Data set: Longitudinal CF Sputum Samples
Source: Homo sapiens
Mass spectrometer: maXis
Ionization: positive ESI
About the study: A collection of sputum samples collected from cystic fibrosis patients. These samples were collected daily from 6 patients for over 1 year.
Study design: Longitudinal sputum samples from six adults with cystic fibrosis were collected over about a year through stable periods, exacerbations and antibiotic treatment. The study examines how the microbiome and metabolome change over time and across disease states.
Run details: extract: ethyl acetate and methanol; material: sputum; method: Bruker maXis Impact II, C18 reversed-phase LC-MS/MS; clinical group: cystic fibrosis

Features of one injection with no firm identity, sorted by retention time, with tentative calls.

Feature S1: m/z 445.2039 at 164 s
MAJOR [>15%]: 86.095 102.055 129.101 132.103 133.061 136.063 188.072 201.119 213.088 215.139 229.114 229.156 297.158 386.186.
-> Fragments with one fitting formula: 102.055 C4H8NO2+.

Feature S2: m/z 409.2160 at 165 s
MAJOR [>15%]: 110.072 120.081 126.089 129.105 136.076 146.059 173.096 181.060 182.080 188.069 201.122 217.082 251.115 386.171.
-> Fragments with one fitting formula: 136.076 C8H10NO+, 120.081 C8H10N+. Commonly read as 136.076 (tyrosine immonium), 120.081 (phenylalanine immonium), though other structures fit.

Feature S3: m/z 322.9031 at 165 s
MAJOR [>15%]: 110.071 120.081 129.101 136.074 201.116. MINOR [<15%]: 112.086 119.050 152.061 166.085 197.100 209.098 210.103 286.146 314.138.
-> Fragments with one fitting formula: 120.081 C8H10N+, 112.086 C5H10N3+, 110.071 C5H8N3+. Commonly read as 120.081 (phenylalanine immonium), 110.071 (histidine immonium), though other structures fit.

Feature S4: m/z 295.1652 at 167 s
MAJOR [>15%]: 91.054 [C7H7+] 110.070 119.049 [C8H7O+] 120.081 [C8H10N+] 136.075 [C8H10NO+]. MINOR [<15%]: 107.048 [C7H7O+] 120.054 121.063 121.081 129.101 136.057 159.092 [C10H11N2+] 165.146 201.126.
-> Likely formula C15H22N2O4 ([M+H]+, ion C15H23N2O4+).

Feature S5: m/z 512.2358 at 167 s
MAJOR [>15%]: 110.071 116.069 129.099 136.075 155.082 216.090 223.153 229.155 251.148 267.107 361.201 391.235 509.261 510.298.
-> Fragments with one fitting formula: 155.082 C7H11N2O2+.

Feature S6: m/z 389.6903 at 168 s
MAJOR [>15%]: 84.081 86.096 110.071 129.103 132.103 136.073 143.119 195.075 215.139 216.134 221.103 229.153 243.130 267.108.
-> Fragments with one fitting formula: 129.103 C6H13N2O+, 110.071 C5H8N3+, 86.096 C5H12N+. Commonly read as 110.071 (histidine immonium), 86.096 (leucine or isoleucine immonium), though other structures fit.

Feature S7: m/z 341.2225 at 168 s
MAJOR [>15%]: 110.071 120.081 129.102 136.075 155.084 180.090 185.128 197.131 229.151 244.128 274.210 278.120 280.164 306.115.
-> Fragments with one fitting formula: 136.075 C8H10NO+, 129.102 C6H13N2O+, 120.081 C8H10N+, 110.071 C5H8N3+. Commonly read as 136.075 (tyrosine immonium), 120.081 (phenylalanine immonium), 110.071 (histidine immonium), though other structures fit.

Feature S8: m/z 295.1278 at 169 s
MAJOR [>15%]: 120.081 [C8H10N+] 136.075 [C8H10NO+]. MINOR [<15%]: 84.043 84.056 84.082 91.055 103.054 [C8H7+] 104.060 110.071 118.066 119.047 129.103 143.077 156.100.
-> Likely formula C14H18N2O5 ([M+H]+, ion C14H19N2O5+).
Ranked candidates for C14H18N2O5 [M+H]+: Glutamylphenylalanine, NC(CCC(=O)NC(Cc1ccccc1)C(=O)O)C(=O)O, p=8% | CC(=O)NC(CO)C(=O)NC(Cc1ccccc1)C(=O)O, p=3% | not listed, p=89%

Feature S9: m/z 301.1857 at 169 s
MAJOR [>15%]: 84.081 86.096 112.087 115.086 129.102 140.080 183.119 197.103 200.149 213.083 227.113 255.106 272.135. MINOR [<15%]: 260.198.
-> Fragments with one fitting formula: 129.102 C6H13N2O+, 115.086 C5H11N2O+, 86.096 C5H12N+, 84.081 C5H10N+. Commonly read as 86.096 (leucine or isoleucine immonium), 84.081 (lysine or pipecolate immonium), though other structures fit.

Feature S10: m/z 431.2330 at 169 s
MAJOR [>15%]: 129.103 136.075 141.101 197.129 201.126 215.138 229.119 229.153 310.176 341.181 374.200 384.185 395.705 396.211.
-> Fragments with one fitting formula: 136.075 C8H10NO+, 129.103 C6H13N2O+. Commonly read as 136.075 (tyrosine immonium), though other structures fit.

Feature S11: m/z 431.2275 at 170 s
MAJOR [>15%]: 86.096 [C5H12N+] 110.071 [C5H8N3+] 129.102 [C6H13N2O+] 136.074 [C6H8N4+•] 141.102 [C7H13N2O+] 169.094 173.092 [C7H13N2O3+] 201.123 [C9H17N2O3+] 215.138 [C10H19N2O3+] 227.099 229.154 [C11H21N2O3+] 310.175 [C15H24N3O4+] 341.180 [C15H25N4O5+ loss of C7H6] 395.706.
-> Tentative composition C22H31N4O5+.

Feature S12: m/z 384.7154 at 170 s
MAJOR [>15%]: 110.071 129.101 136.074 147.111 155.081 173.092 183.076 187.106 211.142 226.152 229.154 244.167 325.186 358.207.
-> Fragments with one fitting formula: 173.092 C7H13N2O3+.

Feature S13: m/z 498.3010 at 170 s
MAJOR [>15%]: 110.070 129.067 129.102 [C6H13N2O+] 136.076 [C8H10NO+] 240.144 [C9H22NO6+] 268.141 [C11H18N5O3+] 399.236 498.301 [precursor]. MINOR [<15%]: 86.097 [C5H12N+] 155.079 [C5H9N5O+•] 209.092 [C10H13N2O3+] 226.118 [C10H16N3O3+] 231.167 364.198 [C17H26N5O4+].
-> Likely formula C22H39N7O6 ([M+H]+, ion C22H40N7O6+). This scan alone may not settle the call.
Ranked candidates for C22H39N7O6 [M+H]+: CC(C)CC(NC(=O)C(CCCNC(=N)N)NC(=O)C1CCC(=O)N1)C(=O)NC(C(=O)O)C(C)C (in silico), p=9% | CCC(C)C(NC(=O)C(CCCNC(=N)N)NC(=O)C1CCC(=O)N1)C(=O)NC(C(=O)O)C(C)C (in silico), p=4% | not listed, p=87%

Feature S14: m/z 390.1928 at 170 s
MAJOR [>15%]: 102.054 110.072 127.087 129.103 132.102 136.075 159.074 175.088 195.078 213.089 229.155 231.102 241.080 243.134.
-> Fragments with one fitting formula: 132.102 C6H14NO2+.

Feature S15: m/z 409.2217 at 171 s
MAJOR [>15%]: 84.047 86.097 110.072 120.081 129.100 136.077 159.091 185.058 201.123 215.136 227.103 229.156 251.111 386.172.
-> Fragments with one fitting formula: 159.091 C10H11N2+. Commonly read as 159.091 (tryptophan immonium), though other structures fit.

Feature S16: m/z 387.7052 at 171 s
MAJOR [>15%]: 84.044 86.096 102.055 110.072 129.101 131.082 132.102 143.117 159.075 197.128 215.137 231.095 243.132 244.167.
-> Fragments with one fitting formula: 102.055 C4H8NO2+, 86.096 C5H12N+, 84.044 C4H6NO+. Commonly read as 86.096 (leucine or isoleucine immonium), 84.044 (glutamate or glutamine fragment), though other structures fit.

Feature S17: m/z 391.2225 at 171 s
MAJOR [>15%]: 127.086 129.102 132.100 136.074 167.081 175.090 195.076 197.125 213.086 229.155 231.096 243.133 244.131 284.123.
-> Fragments with one fitting formula: 167.081 C8H11N2O2+, 129.102 C6H13N2O+, 127.086 C6H11N2O+.

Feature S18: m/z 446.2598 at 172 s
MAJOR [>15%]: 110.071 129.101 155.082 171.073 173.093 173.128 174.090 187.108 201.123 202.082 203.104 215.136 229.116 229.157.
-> Fragments with one fitting formula: 110.071 C5H8N3+. Commonly read as 110.071 (histidine immonium), though other structures fit.

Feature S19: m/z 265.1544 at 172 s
MAJOR [>15%]: 103.055 [C8H7+] 110.073 120.081 [C8H10N+]. MINOR [<15%]: 84.081 [C5H10N+] 91.052 111.076 113.121 120.135 124.086 148.067 170.077 175.124 185.105 198.114.
-> [M+H]+ of C14H20N2O3; a weak lead is Phenylalanylvaline, CC(C)C(NC(=O)C(N)Cc1ccccc1)C(=O)O or something close to it.

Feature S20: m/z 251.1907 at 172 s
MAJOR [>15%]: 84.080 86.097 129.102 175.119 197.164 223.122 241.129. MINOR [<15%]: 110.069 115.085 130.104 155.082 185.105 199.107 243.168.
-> Unassigned.

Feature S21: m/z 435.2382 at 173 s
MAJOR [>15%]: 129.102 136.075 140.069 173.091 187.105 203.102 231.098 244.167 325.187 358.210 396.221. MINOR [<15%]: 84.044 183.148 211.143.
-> Likely magnesium adduct ion: MgC15H38N3O8Na+.

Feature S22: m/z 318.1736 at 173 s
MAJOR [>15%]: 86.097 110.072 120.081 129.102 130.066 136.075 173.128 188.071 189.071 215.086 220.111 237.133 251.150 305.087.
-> Fragments with one fitting formula: 129.102 C6H13N2O+, 120.081 C8H10N+. Commonly read as 120.081 (phenylalanine immonium), though other structures fit.

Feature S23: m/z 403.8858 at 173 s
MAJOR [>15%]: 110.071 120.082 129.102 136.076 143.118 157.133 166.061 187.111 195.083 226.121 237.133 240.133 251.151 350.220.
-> Fragments with one fitting formula: 143.118 C7H15N2O+, 129.102 C6H13N2O+, 110.071 C5H8N3+. Commonly read as 110.071 (histidine immonium), though other structures fit.

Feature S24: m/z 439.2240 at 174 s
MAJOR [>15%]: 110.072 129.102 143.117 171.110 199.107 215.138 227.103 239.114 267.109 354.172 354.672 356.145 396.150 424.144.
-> Fragments with one fitting formula: 129.102 C6H13N2O+.

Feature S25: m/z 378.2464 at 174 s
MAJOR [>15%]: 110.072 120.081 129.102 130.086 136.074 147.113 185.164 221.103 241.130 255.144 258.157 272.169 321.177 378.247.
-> Fragments with one fitting formula: 130.086 C6H12NO2+, 129.102 C6H13N2O+, 120.081 C8H10N+. Commonly read as 120.081 (phenylalanine immonium), though other structures fit.

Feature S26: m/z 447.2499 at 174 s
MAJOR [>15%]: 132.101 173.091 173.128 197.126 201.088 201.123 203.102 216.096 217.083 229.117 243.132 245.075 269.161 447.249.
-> Fragments with one fitting formula: 173.128 C8H17N2O2+.

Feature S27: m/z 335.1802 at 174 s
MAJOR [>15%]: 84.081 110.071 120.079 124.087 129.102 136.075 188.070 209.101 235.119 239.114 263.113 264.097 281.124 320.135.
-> Fragments with one fitting formula: 136.075 C8H10NO+, 110.071 C5H8N3+, 84.081 C5H10N+. Commonly read as 136.075 (tyrosine immonium), 110.071 (histidine immonium), 84.081 (lysine or pipecolate immonium), though other structures fit.

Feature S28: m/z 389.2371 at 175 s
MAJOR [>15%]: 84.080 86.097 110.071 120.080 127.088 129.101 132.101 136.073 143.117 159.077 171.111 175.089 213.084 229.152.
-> Fragments with one fitting formula: 159.077 C6H11N2O3+, 120.080 C8H10N+, 84.080 C5H10N+. Commonly read as 120.080 (phenylalanine immonium), 84.080 (lysine or pipecolate immonium), though other structures fit.

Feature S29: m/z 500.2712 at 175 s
MAJOR [>15%]: 110.071 [C5H8N3+] 129.102 [C6H13N2O+] 197.127 [C8H15N5O+•] 222.123 [C11H16N3O2+] 240.134 [C11H18N3O3+] 243.135 [C14H17N3O+•] 251.113 268.140 [C11H18N5O3+] 286.142 [C14H22O6+•] 351.164 369.176 [C16H25N4O6+] 399.232 498.304 500.274 [precursor].
-> Tentative composition C22H38N5O8+.
